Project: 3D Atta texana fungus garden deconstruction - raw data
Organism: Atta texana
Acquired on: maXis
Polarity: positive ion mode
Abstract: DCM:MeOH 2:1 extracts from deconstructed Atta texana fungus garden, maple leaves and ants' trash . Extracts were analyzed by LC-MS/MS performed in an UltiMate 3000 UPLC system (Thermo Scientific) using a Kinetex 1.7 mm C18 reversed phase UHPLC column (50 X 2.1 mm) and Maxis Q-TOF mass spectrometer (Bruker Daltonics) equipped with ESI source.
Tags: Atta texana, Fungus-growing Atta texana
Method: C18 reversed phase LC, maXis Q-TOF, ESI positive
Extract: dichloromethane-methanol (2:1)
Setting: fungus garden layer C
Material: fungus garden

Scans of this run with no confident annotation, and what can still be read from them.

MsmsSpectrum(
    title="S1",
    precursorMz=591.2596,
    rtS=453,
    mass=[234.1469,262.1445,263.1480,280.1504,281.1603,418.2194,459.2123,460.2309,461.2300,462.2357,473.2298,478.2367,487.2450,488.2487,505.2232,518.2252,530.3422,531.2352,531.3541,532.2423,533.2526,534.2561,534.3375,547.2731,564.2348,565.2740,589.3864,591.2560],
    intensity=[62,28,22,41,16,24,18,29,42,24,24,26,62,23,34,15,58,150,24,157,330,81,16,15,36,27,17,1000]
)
Best ion formula, uncertain: C35H35N4O5+. Another ion of the same compound would help confirm this.

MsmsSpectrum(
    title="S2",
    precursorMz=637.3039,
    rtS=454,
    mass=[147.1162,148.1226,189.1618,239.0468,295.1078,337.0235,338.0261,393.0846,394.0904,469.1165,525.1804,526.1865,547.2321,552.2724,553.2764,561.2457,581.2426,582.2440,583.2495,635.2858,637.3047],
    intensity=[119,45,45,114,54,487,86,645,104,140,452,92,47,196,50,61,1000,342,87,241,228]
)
Mass differences fit C4H8 to 581.2426. Assigned ions: 581.2426 C29H43O8P2+, 525.1804 C25H35O8P2+, 469.1165 C21H27O8P2+, 393.0846 C15H23O8P2+, 337.0235 C11H15O8P2+, 147.1162 C11H15+. Best ion formula, uncertain: C33H51O8P2+. (p = 0.58).
Possible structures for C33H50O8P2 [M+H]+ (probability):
CC(C)(C)c1ccc(OP2(=O)OCC3(CO2)COP(=O)(Oc2ccc(C(C)(C)C)cc2C(C)(C)C)OC3)c(C(C)(C)C)c1 (0.47)
other (0.53)

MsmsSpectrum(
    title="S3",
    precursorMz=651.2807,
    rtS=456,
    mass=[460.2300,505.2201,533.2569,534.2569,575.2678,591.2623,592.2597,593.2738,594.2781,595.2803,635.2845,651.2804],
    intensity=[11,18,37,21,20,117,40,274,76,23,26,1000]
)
Mass differences fit C2H4O2 to 591.2623. Best ion formula, uncertain: C37H39N4O7+. A better scan would help confirm this. (p = 0.75)

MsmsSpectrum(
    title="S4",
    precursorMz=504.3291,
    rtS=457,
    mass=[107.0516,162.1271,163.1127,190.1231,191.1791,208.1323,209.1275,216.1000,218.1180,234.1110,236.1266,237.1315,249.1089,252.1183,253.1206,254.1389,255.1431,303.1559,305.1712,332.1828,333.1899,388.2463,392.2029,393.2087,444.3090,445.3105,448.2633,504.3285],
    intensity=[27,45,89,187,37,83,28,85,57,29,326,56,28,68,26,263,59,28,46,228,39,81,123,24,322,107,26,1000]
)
Mass differences fit C2H4O2 to 444.3090. Best ion formula, uncertain: C27H47NNaO6+. (p = 0.61)

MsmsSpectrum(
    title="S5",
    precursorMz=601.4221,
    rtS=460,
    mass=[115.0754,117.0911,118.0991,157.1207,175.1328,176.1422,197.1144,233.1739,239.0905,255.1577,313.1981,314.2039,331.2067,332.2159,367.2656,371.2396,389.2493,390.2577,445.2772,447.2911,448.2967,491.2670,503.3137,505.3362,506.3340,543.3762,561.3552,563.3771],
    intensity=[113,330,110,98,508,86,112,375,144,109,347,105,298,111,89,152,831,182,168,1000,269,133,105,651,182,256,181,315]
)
Best ion formula, uncertain: C40H57O4+. A better scan would help confirm this.

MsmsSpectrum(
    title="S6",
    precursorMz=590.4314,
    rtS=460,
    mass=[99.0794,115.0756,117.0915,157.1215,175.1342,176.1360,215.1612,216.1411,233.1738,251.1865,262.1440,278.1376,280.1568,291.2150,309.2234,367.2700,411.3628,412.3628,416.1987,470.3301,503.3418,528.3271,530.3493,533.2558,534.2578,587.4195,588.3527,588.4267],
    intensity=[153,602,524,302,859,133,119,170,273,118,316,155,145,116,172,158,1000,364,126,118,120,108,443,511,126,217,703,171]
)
Fragments with one fitting formula: 117.0915 C6H13O2+, 115.0756 C6H11O2+.

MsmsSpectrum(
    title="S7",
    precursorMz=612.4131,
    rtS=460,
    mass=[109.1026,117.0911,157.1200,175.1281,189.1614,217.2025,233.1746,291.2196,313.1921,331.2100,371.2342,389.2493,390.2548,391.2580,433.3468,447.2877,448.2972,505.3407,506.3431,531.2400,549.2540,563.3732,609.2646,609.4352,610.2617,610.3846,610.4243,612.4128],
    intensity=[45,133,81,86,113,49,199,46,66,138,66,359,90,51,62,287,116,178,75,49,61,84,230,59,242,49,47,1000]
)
Fragments with one fitting formula: 117.0911 C6H13O2+.

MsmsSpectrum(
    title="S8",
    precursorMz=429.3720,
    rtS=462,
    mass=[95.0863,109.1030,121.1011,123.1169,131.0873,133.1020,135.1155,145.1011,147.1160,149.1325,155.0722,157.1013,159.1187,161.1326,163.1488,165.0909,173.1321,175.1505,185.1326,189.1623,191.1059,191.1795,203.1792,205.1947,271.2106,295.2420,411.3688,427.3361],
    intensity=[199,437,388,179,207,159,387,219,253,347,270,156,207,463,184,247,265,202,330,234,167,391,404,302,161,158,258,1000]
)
Assigned ions: 203.1792 C15H23+, 191.1795 C14H23+, 161.1326 C12H17+, 121.1011 C9H13+. Best ion formula, uncertain: C29H49O2+. (p = 0.83)

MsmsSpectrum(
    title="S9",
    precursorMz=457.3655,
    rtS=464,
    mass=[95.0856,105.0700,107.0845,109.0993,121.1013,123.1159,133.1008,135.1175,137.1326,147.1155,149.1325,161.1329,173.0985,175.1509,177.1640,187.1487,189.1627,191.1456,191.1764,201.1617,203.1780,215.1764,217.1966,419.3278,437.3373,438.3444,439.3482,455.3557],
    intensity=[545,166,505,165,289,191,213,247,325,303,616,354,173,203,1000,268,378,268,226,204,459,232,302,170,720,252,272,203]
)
Main product ions: 189.1627 C14H21+, 177.1640 C13H21+, 161.1329 C12H17+, 149.1325 C11H17+, 107.0845 C8H11+, 95.0856 C7H11+. Likely formula C30H48O3 ([M+H]+, ion C30H49O3+).

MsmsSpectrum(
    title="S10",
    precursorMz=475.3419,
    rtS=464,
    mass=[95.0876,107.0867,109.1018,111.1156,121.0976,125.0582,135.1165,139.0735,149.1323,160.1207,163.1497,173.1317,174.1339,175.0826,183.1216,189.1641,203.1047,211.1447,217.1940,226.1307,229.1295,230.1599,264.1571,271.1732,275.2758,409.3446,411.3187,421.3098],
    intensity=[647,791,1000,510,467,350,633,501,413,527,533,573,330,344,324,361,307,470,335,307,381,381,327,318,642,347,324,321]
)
Mass differences fit 3 H2O to 421.3098. Peaks explained: 217.1940 C16H25+, 189.1641 C14H21+, 173.1317 C13H17+, 149.1323 C11H17+, 135.1165 C10H15+, 109.1018 C8H13+. Best ion formula, uncertain: C29H47O5+.

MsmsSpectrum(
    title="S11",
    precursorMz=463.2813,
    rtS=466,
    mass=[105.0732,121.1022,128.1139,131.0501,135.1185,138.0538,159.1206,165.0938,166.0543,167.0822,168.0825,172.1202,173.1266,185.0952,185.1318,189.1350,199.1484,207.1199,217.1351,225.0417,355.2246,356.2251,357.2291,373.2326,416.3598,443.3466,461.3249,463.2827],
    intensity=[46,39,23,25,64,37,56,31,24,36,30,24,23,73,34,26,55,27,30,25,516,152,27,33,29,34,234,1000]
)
Peaks explained: 199.1484 C15H19+, 185.1318 C14H17+, 185.0952 C13H13O+. Likely formula C28H40O4 ([M+Na]+, ion C28H40NaO4+). (p = 0.72).
Possible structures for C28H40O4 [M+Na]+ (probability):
Jiangxienone, CC(C)C(C)C=CC(C)C1CCC2C(=CC(=O)OC3(C)CCC=CC3=O)C(=O)CCC21C (0.38)
(14beta,22e)-9,14-dihydroxyergosta-4,7,22-triene-3,6-dione, CC(C)C(C)C=CC(C)C1CCC2(O)C3=CC(=O)C4=CC(=O)CCC4(C)C3(O)CCC12C (0.04)
CC(C)C(C)CCC(C)C1C=CC2C(=CC(=O)OC3(C)CCC=CC3=O)C(=O)CCC21C (in silico) (0.03)
other (0.55)

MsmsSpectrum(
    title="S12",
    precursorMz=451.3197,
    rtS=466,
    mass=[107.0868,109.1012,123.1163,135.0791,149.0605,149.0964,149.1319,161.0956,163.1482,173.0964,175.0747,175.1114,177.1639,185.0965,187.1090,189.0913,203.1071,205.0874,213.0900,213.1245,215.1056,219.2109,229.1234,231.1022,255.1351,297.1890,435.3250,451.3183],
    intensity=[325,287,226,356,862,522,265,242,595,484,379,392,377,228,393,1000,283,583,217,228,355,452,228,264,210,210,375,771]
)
Fragments: 219.2109 C16H27+, 189.0913 C12H13O2+, 173.0964 C12H13O+, 163.1482 C12H19+, 149.0964 C10H13O+, 149.0605 C9H9O2+. Best ion formula, uncertain: C30H43O3+. (p = 0.74)

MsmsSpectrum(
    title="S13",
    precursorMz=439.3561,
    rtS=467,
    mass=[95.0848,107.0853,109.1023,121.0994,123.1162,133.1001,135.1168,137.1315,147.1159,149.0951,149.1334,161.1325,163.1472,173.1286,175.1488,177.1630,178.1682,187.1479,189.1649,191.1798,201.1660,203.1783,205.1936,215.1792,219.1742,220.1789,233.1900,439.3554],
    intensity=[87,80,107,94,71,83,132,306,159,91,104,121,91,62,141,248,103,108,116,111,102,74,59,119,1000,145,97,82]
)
Fragment formulas: 219.1742 C15H23O+, 177.1630 C13H21+, 147.1159 C11H15+, 137.1315 C10H17+. Likely formula C30H46O2 ([M+H]+, ion C30H47O2+). (p = 0.72)

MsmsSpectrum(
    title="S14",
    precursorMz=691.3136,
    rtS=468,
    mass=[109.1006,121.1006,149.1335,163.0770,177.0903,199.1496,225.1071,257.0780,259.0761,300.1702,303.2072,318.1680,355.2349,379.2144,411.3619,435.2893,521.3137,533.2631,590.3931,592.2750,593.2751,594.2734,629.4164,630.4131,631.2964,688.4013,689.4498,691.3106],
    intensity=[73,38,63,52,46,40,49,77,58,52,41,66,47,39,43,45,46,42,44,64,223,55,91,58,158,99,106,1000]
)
Fragments with one fitting formula: 121.1006 C9H13+, 109.1006 C8H13+.

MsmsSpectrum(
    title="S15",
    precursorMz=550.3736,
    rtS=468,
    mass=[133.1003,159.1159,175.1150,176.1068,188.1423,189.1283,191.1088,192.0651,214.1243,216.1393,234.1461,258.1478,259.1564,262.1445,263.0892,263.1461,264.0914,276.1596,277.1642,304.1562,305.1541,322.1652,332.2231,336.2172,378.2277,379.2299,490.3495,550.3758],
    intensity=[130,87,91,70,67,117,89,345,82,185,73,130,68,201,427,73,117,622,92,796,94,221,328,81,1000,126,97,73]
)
Best ion formula, uncertain: C31H52NO7+. A better scan would help confirm this. (p = 0.79)
